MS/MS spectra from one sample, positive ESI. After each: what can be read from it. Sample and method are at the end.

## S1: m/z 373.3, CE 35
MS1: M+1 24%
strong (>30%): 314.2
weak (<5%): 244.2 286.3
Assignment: Ion formula probably C22H37N4O+. A better scan would help confirm this. Eluted at 17.4 min.

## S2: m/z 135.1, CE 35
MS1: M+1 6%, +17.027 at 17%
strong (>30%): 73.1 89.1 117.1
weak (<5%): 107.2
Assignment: Ion formula probably C6H15O3+. Eluted at 17.6 min.

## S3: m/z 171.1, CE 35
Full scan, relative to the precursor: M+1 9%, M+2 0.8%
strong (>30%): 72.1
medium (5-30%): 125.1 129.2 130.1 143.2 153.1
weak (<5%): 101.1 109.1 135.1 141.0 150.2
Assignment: Ion formula probably C9H19N2O+. A better scan would help confirm this. Eluted at 20.4 min.

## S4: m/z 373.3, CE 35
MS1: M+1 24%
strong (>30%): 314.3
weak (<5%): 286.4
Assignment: Ion formula probably C22H37N4O+. A better scan would help confirm this. Eluted at 17.3 min.

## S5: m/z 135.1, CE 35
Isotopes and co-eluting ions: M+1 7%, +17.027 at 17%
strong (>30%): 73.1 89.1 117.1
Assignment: Ion formula probably C6H15O3+. Eluted at 17.5 min.

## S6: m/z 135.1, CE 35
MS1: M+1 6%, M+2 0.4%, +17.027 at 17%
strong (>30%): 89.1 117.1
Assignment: Ion formula probably C6H15O3+. A better scan would help confirm this. Eluted at 17.6 min.

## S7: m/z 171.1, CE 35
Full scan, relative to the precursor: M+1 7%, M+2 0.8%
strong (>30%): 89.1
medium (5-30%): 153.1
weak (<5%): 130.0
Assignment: Ion formula probably C9H19N2O+. A better scan would help confirm this. Eluted at 21.0 min.

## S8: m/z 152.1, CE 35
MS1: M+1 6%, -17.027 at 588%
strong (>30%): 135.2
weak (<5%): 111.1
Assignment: Ion formula probably C6H18NO3+. Another ion of the same compound would help confirm this. Eluted at 17.5 min.

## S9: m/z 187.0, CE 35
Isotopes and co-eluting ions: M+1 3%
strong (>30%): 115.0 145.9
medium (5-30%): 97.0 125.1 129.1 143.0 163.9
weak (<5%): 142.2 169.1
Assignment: Reads as inorganic or metal-containing ion. A better scan would help confirm this. Eluted at 21.3 min.

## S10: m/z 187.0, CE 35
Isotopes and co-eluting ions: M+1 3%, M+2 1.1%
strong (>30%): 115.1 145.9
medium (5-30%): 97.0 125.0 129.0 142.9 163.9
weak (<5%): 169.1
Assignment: Reads as inorganic or metal-containing ion. Eluted at 19.7 min.

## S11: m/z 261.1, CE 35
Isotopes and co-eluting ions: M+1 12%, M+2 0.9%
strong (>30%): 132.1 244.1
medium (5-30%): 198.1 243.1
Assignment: Composition C11H21N2O5+; not identified further. A better scan would help confirm this. Eluted at 17.2 min.

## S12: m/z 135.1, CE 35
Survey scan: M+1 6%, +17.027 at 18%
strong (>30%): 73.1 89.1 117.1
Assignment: Ion formula probably C6H15O3+. Eluted at 17.4 min.

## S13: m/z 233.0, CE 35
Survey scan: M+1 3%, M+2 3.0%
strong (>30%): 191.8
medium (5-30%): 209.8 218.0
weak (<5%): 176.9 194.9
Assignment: Reads as inorganic or metal-containing ion. Eluted at 18.0 min.

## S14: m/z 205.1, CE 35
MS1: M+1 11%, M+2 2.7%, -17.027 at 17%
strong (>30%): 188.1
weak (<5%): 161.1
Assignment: Composition C11H13N2O2+; not identified further. A better scan would help confirm this. Eluted at 17.4 min.

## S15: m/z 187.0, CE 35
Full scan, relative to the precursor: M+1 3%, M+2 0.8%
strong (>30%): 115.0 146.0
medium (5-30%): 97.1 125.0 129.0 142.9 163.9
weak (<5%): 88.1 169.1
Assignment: Reads as inorganic or metal-containing ion. A better scan would help confirm this. Eluted at 19.0 min.

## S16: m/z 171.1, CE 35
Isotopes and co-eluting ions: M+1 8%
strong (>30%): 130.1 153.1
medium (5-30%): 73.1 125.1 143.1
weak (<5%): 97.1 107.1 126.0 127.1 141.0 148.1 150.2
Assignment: Ion formula probably C9H19N2O+. A better scan would help confirm this. Eluted at 20.0 min.

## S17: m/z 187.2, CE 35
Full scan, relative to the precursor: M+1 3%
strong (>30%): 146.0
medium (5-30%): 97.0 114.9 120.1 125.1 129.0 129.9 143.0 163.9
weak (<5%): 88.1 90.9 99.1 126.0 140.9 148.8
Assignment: Reads as multiply charged ion. Another ion of the same compound would help confirm this. Eluted at 16.8 min.

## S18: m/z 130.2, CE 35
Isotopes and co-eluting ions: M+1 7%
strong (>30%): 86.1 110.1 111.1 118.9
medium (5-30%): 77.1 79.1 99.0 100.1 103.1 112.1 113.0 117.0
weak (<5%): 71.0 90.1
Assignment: Ion formula probably C8H20N+. Eluted at 18.9 min.

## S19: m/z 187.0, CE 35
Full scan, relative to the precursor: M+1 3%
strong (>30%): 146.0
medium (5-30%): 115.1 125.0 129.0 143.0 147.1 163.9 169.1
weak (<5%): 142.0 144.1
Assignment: Reads as inorganic or metal-containing ion. A better scan would help confirm this. Eluted at 20.4 min.

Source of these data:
Listed for the study as a whole: Physcomitrium patens, blank sample
Acquired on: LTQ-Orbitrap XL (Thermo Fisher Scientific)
Run details: organism: Physcomitrium patens; strain: Gransden; treatment: 18O treatment; tissue: gametophore
Dataset: Physcomitrella patens metabolite analysis using stable isotopes
Repository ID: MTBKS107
